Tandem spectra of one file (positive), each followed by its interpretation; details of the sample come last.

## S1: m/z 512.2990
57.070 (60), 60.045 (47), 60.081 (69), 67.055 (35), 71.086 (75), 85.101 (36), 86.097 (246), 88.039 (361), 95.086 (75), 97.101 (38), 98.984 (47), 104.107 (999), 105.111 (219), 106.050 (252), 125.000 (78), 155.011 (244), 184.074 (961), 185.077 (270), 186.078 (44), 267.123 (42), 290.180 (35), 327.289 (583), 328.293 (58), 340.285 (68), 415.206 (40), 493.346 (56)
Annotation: Tentatively the lipid LPS 17:0 (C23H46NO9P, [M+H]+). RT = 389 s.
Peaks: 57.070 C4H9+ | 60.045 C2H6NO+ | 60.081 C3H10N+ | 71.086 C5H11+ | 86.097 C5H12N+ | 88.039 C3H6NO2+ | 95.086 C7H11+ | 98.984 H4O4P+ | 104.107 C5H14NO+ | 106.050 C3H8NO3+ | 125.000 C2H6O4P+ | 155.011 C3H8O5P+ | 184.074 C5H15NO4P+ | 267.123 C14H19O5+ | 327.289 C20H39O3+ | 340.285 C20H38NO3+

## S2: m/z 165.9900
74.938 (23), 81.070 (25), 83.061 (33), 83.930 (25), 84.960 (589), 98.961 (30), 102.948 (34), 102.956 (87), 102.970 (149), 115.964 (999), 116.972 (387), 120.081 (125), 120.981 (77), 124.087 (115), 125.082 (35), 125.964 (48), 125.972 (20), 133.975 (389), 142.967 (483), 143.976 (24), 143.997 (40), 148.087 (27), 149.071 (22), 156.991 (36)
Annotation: Reads as inorganic or metal-containing ion. RT = 389 s

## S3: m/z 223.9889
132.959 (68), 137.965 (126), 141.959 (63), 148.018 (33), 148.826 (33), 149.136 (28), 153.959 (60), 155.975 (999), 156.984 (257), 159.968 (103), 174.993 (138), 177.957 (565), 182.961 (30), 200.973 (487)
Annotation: Reads as inorganic or metal-containing ion. RT = 387 s

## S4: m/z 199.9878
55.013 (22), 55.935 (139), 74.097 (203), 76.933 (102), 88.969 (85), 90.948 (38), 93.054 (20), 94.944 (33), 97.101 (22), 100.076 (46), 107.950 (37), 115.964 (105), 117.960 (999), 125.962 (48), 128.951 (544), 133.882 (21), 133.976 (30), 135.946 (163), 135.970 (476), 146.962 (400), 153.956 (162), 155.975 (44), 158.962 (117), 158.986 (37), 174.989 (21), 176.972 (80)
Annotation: Reads as inorganic or metal-containing ion. RT = 385 s

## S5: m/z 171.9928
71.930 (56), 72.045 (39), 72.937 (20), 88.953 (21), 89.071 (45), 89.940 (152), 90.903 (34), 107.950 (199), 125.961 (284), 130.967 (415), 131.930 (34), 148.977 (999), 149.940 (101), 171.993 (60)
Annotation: Reads as inorganic or metal-containing ion. RT = 391 s

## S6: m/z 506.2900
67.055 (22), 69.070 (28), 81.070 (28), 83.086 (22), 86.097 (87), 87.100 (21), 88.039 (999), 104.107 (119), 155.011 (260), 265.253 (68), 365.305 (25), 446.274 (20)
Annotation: Tentatively the lipid LPS O-18:3 (C24H44NO8P, [M+H]+). RT = 382 s.
Peaks: 86.097 C5H12N+ | 88.039 C3H6NO2+ | 104.107 C5H14NO+ | 155.011 C3H8O5P+ | 265.253 C18H33O+

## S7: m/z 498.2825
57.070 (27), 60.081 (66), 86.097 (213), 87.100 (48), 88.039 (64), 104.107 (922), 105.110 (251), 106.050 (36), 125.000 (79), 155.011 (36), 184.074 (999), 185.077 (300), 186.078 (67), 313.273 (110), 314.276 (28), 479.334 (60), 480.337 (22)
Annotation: Likely the lipid LPS 16:0 (C22H44NO9P, [M+H]+). RT = 380 s.
Peaks: 60.081 C3H10N+ | 86.097 C5H12N+ | 88.039 C3H6NO2+ | 104.107 C5H14NO+ | 125.000 C2H6O4P+ | 184.074 C5H15NO4P+ | 313.273 C19H37O3+

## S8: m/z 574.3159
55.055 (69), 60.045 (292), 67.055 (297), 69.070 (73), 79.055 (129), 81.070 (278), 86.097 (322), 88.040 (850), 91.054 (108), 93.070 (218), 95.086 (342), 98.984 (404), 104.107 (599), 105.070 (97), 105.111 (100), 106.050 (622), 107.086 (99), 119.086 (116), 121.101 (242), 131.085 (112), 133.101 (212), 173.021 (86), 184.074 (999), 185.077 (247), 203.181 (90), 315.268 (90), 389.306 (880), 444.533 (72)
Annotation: Tentatively the lipid LPS 22:4 (C28H48NO9P, [M+H]+). RT = 388 s.
Peaks: 55.055 C4H7+ | 60.045 C2H6NO+ | 67.055 C5H7+ | 69.070 C5H9+ | 79.055 C6H7+ | 81.070 C6H9+ | 86.097 C5H12N+ | 88.040 C3H6NO2+ | 91.054 C7H7+ | 93.070 C7H9+ | 95.086 C7H11+ | 98.984 H4O4P+ | 104.107 C5H14NO+ | 105.070 C8H9+ | 106.050 C3H8NO3+ | 107.086 C8H11+ | 119.086 C9H11+ | 121.101 C9H13+ | 131.085 C10H11+ | 133.101 C10H13+ | 173.021 C3H10O6P+ | 184.074 C5H15NO4P+ | 203.181 C15H23+ | 315.268 C22H35O+ | 389.306 C25H41O3+

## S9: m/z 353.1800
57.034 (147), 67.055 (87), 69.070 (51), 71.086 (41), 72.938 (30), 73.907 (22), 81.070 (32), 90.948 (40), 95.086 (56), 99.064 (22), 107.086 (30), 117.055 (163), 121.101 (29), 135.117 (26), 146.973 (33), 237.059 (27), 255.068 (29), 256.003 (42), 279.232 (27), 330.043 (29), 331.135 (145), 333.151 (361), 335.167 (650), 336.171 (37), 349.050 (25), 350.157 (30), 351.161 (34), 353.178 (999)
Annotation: Low-mass fragments fit 117.055 C5H9O3+, 95.086 C7H11+, 71.086 C5H11+, 69.070 C5H9+, 67.055 C5H7+, 57.034 C3H5O+. RT = 385 s

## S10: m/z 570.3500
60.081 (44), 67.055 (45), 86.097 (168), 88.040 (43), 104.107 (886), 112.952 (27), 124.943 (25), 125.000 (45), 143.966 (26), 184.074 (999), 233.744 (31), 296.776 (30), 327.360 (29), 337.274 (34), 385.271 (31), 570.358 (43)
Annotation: Low-mass fragments fit 104.107 C5H14NO+, 86.097 C5H12N+. RT = 381 s

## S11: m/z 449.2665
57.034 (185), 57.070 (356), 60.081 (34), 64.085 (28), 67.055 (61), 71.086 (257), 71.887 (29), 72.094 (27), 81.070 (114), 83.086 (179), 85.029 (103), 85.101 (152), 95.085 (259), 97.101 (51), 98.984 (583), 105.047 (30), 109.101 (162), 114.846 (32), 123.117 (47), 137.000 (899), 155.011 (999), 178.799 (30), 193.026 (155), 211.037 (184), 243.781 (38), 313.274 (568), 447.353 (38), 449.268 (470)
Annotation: Tentative composition C22H42O7P+. Another ion of the same compound would help confirm this. RT = 393 s.
Peaks: 57.034 C3H5O+ | 57.070 C4H9+ | 67.055 C5H7+ | 71.086 C5H11+ | 81.070 C6H9+ | 83.086 C6H11+ | 85.029 C4H5O2+ | 85.101 C6H13+ | 95.085 C7H11+ | 97.101 C7H13+ | 98.984 H4O4P+ | 109.101 C8H13+ | 123.117 C9H15+ | 137.000 C3H6O4P+ | 155.011 C3H8O5P+ | 193.026 C6H10O5P+ | 211.037 C6H12O6P+ | 313.274 C19H37O3+ | 449.268 C22H42O7P+ (precursor)

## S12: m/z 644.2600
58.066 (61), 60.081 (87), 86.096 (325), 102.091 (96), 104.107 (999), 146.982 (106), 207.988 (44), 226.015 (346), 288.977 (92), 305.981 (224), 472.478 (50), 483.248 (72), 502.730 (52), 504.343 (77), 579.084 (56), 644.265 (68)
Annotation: Low-mass fragments fit 104.107 C5H14NO+, 102.091 C5H12NO+, 86.096 C5H12N+, 60.081 C3H10N+, 58.066 C3H8N+. Ranked ion formulas (unconfirmed): C31H44NNaO10P+ 0.11. RT = 382 s

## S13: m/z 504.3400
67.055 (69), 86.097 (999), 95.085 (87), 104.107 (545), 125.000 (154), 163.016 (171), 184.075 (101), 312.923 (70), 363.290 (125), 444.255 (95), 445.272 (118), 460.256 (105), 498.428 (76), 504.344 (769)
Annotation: Tentatively the lipid LPC O-16:0 (C24H52NO6P, [M+Na]+). A better scan would help confirm this. RT = 385 s.
Peaks: 67.055 C5H7+ | 86.097 C5H12N+ | 95.085 C7H11+ | 104.107 C5H14NO+ | 363.290 C23H39O3+ | 504.344 C24H52NNaO6P+ (precursor)

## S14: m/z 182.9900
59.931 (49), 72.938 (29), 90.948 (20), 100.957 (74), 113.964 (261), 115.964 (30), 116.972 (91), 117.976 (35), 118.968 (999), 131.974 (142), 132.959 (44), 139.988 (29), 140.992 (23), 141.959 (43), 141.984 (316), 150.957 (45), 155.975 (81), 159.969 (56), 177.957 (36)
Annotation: Reads as inorganic or metal-containing ion. RT = 386 s

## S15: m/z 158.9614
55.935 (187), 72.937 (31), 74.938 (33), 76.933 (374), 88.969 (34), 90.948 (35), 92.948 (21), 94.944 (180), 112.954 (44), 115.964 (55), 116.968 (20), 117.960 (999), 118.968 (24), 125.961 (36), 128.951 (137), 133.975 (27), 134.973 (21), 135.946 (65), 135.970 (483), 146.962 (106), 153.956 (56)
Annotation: Reads as inorganic or metal-containing ion. RT = 388 s

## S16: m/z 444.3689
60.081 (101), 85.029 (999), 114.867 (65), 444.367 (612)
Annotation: Likely the lipid CAR 18:0;O (C25H49NO5, [M+H]+). RT = 388 s.
Peaks: 60.081 C3H10N+ | 85.029 C4H5O2+ | 444.367 C25H50NO5+ (precursor)

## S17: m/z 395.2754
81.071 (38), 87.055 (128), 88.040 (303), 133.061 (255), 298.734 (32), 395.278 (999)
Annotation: Ranked ion formulas (unconfirmed): C18H39N2O7+ 0.61. Assuming C18H39N2O7+: assigned ions: 133.061 C4H9N2O3+, 88.040 C3H6NO2+, 87.055 C3H7N2O+, 81.071 C6H9+. RT = 387 s

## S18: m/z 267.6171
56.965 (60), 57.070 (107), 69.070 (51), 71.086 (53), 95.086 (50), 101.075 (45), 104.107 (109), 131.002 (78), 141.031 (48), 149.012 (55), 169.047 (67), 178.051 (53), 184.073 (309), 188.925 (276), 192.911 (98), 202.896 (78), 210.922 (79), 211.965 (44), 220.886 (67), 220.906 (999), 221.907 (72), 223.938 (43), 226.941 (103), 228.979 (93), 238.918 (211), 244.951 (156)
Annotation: Reads as inorganic or metal-containing ion. RT = 382 s

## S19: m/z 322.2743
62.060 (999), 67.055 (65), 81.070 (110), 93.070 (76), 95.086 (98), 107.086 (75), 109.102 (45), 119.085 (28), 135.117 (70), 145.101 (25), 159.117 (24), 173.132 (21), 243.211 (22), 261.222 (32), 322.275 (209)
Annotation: Tentatively the lipid NAE 18:3 (C20H35NO2, [M+H]+). RT = 390 s.
Peaks: 62.060 C2H8NO+ | 67.055 C5H7+ | 81.070 C6H9+ | 93.070 C7H9+ | 95.086 C7H11+ | 107.086 C8H11+ | 109.102 C8H13+ | 135.117 C10H15+ | 322.275 C20H36NO2+ (precursor)

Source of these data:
Source: Mus musculus
Mass spectrometer: Q Exactive
Sample: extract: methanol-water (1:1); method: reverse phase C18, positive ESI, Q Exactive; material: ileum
Data set: ABX 3D Mouse Plates 1-16
